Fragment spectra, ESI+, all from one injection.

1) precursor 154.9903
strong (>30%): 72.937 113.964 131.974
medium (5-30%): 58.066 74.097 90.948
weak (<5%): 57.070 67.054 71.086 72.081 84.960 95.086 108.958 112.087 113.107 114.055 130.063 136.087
Reads as inorganic or metal-containing ion. (p = 0.80). RT 4.4 min.

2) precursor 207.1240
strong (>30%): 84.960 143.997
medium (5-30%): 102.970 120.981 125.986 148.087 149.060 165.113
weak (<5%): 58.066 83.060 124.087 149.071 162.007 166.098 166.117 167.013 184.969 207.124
Tentative composition C10H15N4O+. This spectrum alone may not be enough to confirm it. Much of the strong signal is not assigned to this ion. RT 4.4 min.

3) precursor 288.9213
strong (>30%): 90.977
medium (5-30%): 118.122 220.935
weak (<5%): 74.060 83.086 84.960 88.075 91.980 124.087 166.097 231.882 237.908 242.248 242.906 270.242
Reads as inorganic or metal-containing ion. This scan alone may not settle the call. (p = 0.78). RT 4.4 min.

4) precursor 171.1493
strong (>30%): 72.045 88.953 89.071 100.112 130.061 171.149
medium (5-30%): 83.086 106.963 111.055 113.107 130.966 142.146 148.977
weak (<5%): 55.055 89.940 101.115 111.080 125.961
Likely formula C9H18N2O ([M+H]+, ion C9H19N2O+). (p = 0.93). RT 4.4 min.
Peak formulas, by exact mass: 72.045: C3H6NO+ (C6H13N lost) | 83.086: C6H11+ (C3H8N2O lost) | 89.071: C3H9N2O+ (C6H10 lost) | 100.112: C6H14N+ (C3H5NO lost) | 113.107: C6H13N2+ (C3H6O lost) | 171.149: C9H19N2O+ precursor

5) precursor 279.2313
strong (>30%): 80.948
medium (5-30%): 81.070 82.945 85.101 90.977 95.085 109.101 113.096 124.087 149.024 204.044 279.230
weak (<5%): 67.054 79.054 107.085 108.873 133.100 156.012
Tentative composition C18H31O2+. Much of the strong signal is not assigned to this ion. RT 4.4 min.

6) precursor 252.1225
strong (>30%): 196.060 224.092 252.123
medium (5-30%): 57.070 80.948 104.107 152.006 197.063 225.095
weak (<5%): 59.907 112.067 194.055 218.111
[M+H]+ of C13H17NO4, probably CCOC(=O)c1cc(C(=O)OCC)c(C)nc1C. (p = 0.74). RT 4.4 min.
Peak formulas, by exact mass: 57.070: C4H9+ | 104.107: C5H14NO+ | 196.060: C9H10NO4+ (C4H8 lost) | 224.092: C11H14NO4+ (C2H4 lost) | 252.123: C13H18NO4+ precursor
Structure candidates for C13H17NO4 [M+H]+, most likely first: CCOC(=O)c1cc(C(=O)OCC)c(C)nc1C (0.74) | none of these (0.26)

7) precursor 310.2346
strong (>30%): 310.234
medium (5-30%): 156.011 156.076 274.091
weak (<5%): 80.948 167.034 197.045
Ion formula C16H33NNaO3+; adduct and structure open. Another ion of the same compound would help confirm this. RT 4.4 min.

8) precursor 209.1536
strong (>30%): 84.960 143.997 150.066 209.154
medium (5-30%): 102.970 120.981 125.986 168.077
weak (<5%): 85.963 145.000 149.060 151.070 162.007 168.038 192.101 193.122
Tentative composition C13H21O2+. Another ion of the same compound would help confirm this. Much of the strong signal is not assigned to this ion. RT 4.4 min.

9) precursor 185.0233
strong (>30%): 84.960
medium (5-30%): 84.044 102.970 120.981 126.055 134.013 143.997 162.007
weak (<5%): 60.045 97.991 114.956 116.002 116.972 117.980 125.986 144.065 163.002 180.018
Probably not a sample metabolite as such: calcium adduct ion, CaC5H9N2O3+. (p = 0.93). RT 4.5 min.

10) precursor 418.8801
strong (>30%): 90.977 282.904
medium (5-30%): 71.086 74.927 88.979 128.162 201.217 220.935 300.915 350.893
Reads as inorganic or metal-containing ion. (p = 0.80). RT 4.5 min.

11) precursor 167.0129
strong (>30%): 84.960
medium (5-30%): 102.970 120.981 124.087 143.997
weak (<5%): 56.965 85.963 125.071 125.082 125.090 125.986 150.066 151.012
Probably not a sample metabolite as such: calcium adduct ion, CaC5H7N2O2+. (p = 0.89). RT 4.5 min.

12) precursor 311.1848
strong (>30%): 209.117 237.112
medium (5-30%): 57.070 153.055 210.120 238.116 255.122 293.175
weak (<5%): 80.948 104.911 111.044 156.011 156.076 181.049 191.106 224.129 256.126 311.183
Likely formula C17H26O5 ([M+H]+, ion C17H27O5+). (p = 0.82). RT 4.5 min.
Peak formulas, by exact mass: 57.070: C4H9+ | 153.055: C8H9O3+ | 209.117: C12H17O3+ | 237.112: C13H17O4+ (C4H10O lost) | 255.122: C13H19O5+ (C4H8 lost) | 293.175: C17H25O4+ (H2O lost) | 311.183: C17H27O5+ precursor

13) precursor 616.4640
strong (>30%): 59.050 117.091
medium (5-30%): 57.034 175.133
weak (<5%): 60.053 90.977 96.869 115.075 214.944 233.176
[M+NH4]+ of C30H62O11, probably PPG (10), CC(O)COC(C)COC(C)COC(C)COC(C)COC(C)COC(C)COC(C)COC(C)COC(C)CO. Class: Organooxygen compounds. (p = 0.81). RT 4.6 min.
Peak formulas, by exact mass: 57.034: C3H5O+ | 59.050: C3H7O+ | 117.091: C6H13O2+ | 175.133: C9H19O3+
Structure candidates for C30H62O11 [M+NH4]+, most likely first: PPG (10), CC(O)COC(C)COC(C)COC(C)COC(C)COC(C)COC(C)COC(C)COC(C)COC(C)CO (0.81) | CC(O)COC(C)COC(C)COC(C)COC(C)COCC(C)OCC(C)OCC(C)OCC(C)OCC(C)O (0.06) | none of these (0.13)

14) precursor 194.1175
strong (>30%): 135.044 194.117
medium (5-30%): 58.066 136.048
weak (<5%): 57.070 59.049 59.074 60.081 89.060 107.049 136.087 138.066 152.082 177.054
Tentatively (4-carboxyphenyl)methyl-trimethylazanium, C[N+](C)(C)Cc1ccc(C(=O)O)cc1 (C11H16NO2, [M]+). (p = 0.57). RT 4.6 min.
Peak formulas, by exact mass: 58.066: C3H8N+ | 135.044: C8H7O2+ (C3H9N lost) | 194.117: C11H16NO2+ precursor
Structure candidates for C11H16NO2 [M]+, most likely first: (4-carboxyphenyl)methyl-trimethylazanium, C[N+](C)(C)Cc1ccc(C(=O)O)cc1 (0.57) | (3-carboxyphenyl)methyl-trimethylazanium, C[N+](C)(C)Cc1cccc(C(=O)O)c1 (0.06) | none of these (0.37)

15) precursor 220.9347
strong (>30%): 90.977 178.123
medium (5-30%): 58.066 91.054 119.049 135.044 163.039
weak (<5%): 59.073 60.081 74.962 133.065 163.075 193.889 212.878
Not annotated. RT 4.7 min.

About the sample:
Acquired on: Q Exactive
Study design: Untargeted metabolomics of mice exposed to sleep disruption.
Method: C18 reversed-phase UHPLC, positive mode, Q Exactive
Run type: blank
Study: ONR MouseStudy
